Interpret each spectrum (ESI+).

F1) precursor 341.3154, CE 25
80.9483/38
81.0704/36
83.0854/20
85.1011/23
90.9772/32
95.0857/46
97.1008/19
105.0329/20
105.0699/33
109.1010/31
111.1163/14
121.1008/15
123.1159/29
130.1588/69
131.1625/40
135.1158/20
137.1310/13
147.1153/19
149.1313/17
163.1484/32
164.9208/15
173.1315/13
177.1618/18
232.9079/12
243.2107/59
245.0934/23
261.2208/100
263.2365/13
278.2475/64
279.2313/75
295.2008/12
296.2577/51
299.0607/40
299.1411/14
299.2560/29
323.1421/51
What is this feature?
Best ion formula, uncertain: C20H41N2O2+. This ion alone may not settle the call. Retention 1.2 min.

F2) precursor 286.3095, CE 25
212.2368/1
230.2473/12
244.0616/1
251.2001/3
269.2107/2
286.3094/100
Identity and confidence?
Best ion formula, uncertain: C18H40NO+. Retention 1.2 min.
Peak assignments: 286.3094 C18H40NO+ (precursor); 230.2473 C14H32NO+ loss of C4H8; 212.2368 C14H30N+ loss of C4H10O

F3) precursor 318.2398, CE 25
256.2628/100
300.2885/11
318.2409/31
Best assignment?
Composition C18H33NNaO2+; not identified further. This ion alone may not settle the call. The spectrum may be mixed. Retention 1.2 min.

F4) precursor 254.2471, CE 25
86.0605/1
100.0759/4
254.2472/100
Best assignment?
Composition C16H32NO+; not identified further. May be an in-source fragment. Retention 1.2 min.
Peak assignments: 254.2472 C16H32NO+ (precursor); 100.0759 C5H10NO+; 86.0605 C4H8NO+

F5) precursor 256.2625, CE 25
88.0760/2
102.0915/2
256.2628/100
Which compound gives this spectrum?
Likely formula C16H33NO ([M+H]+, ion C16H34NO+). This scan alone may not settle the call. Retention 1.1 min.
Peak assignments: 256.2628 C16H34NO+ (precursor); 102.0915 C5H12NO+; 88.0760 C4H10NO+
Candidates for C16H33NO [M+H]+, with the chance of each: 24% Palmitamide, CCCCCCCCCCCCCCCC(N)=O; 4% N-methylpentadecanamide, CCCCCCCCCCCCCCC(=O)NC; 4% N-tetradecylacetamide, CCCCCCCCCCCCCCNC(C)=O; 68% not listed

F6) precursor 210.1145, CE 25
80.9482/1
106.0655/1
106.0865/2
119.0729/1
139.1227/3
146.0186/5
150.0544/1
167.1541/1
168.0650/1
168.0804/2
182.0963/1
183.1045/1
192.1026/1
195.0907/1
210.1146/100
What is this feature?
Mass differences fit HCN to 183.1045. Small ions: 106.0865 C4H12NO2+, 106.0655 C7H8N+. Retention 1.1 min.

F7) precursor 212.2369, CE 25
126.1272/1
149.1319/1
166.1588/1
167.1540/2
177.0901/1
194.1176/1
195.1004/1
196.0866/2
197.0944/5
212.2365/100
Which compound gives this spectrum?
Composition C14H30N+; not identified further. May be an in-source fragment. Retention 1.2 min.

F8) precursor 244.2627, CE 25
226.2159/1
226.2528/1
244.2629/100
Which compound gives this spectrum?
Composition C15H34NO+; not identified further. This scan alone may not settle the call. Retention 1.1 min.

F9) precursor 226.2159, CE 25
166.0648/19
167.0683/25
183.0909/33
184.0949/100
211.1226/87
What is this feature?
Composition C14H28NO+; not identified further. This ion alone may not settle the call. Retention 1.1 min.

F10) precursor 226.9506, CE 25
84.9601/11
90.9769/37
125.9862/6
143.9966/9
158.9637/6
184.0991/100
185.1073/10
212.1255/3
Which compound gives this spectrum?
Reads as salt cluster ion (C3HO4F3Na3+). The spectrum may be mixed. Retention 1.2 min.

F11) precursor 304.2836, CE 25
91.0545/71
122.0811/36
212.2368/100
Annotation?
Likely formula C17H37NO3 ([M+H]+, ion C17H38NO3+). The spectrum may be mixed. Retention 1.2 min.
Peak assignments: 212.2368 C14H30N+ loss of C3H8O3; 122.0811 C4H12NO3+; 91.0545 C7H7+
Candidates, with the chance of each: 14% CCCCCCCCCCCCCNCC(O)C(O)CO as [M+H]+ (in silico); 4% 2,3-dihydroxypropoxy-dodecyl-dimethylazanium, CCCCCCCCCCCC[N+](C)(C)OCC(O)CO as [M]+; 82% not listed

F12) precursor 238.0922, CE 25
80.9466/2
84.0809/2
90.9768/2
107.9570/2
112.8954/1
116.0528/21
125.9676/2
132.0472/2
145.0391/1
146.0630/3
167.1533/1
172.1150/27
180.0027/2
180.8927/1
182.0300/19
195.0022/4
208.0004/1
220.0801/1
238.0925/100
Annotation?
Tentative formulas, best first: C9H20NO2S2+ (64% of fragment height). The first would be C9H19NO2S2 as [M+H]+. If C9H20NO2S2+: fragments: 182.0300 C5H12NO2S2+, 172.1150 C9H18NS+, 146.0630 C6H12NOS+, 132.0472 C5H10NOS+, 125.9676 CH4NO2S2+, 116.0528 C5H10NS+, 107.9570 CH2NOS2+, 84.0809 C5H10N+, 80.9466 HOS2+. Mass differences fit C4H8 to 182.0300. Retention 1.1 min.

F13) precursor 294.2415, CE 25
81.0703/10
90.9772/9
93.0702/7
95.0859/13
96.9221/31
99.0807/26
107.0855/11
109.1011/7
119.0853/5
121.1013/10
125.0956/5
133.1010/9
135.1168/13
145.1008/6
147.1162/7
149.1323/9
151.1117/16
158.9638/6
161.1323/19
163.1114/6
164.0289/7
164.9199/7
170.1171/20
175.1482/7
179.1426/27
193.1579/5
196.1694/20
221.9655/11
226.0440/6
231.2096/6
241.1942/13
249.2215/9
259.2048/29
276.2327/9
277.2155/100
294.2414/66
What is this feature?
Tentatively the lipid FA 18:3;O amide (C18H31NO2, [M+H]+). Retention 1.2 min.
Peak assignments: 294.2414 C18H32NO2+ (precursor); 277.2155 C18H29O2+ loss of NH3; 276.2327 C18H30NO+ loss of H2O; 249.2215 C17H29O+ loss of CH3NO; 196.1694 C12H22NO+ loss of C6H10O; 193.1579 C13H21O+; 179.1426 C12H19O+; 175.1482 C13H19+; 170.1171 C9H16NO2+; 163.1114 C11H15O+; 161.1323 C12H17+; 151.1117 C10H15O+; 149.1323 C11H17+; 147.1162 C11H15+; 145.1008 C11H13+; 135.1168 C10H15+; 133.1010 C10H13+; 125.0956 C8H13O+; 121.1013 C9H13+; 119.0853 C9H11+; 109.1011 C8H13+; 107.0855 C8H11+; 99.0807 C6H11O+; 95.0859 C7H11+; 93.0702 C7H9+; 81.0703 C6H9+

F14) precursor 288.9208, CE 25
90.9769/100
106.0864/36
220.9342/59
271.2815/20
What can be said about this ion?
Reads as inorganic or metal-containing ion. The spectrum may be mixed. Retention 1.2 min.

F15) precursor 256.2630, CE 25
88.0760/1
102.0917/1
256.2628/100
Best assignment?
Likely formula C16H33NO ([M+H]+, ion C16H34NO+). This scan alone may not settle the call. Retention 1.2 min.
Peak assignments: 256.2628 C16H34NO+ (precursor); 102.0917 C5H12NO+; 88.0760 C4H10NO+
Candidates for C16H33NO [M+H]+, with the chance of each: 24% Palmitamide, CCCCCCCCCCCCCCCC(N)=O; 4% N-methylpentadecanamide, CCCCCCCCCCCCCCC(=O)NC; 4% N-tetradecylacetamide, CCCCCCCCCCCCCCNC(C)=O; 68% not listed

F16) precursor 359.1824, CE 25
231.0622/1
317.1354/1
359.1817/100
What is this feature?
Likely formula C19H28O5 ([M+Na]+, ion C19H28NaO5+). Retention 1.1 min.
Peak assignments: 359.1817 C19H28NaO5+ (precursor); 317.1354 C16H22NaO5+ loss of C3H6; 231.0622 C11H12NaO4+

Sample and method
Species: Homo sapiens
Instrument: ABI Sciex 6600 TripleTOF
Study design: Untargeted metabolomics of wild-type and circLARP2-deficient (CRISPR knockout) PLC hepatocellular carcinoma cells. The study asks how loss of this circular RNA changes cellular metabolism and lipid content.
Material: Cultured cells
Genotype: circLARP2 knockout
Strain: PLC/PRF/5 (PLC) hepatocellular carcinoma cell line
This injection: chromatography: HILIC; ACQUITY UPLC BEH Amide (100 x 2.1mm,1.7um)
Study: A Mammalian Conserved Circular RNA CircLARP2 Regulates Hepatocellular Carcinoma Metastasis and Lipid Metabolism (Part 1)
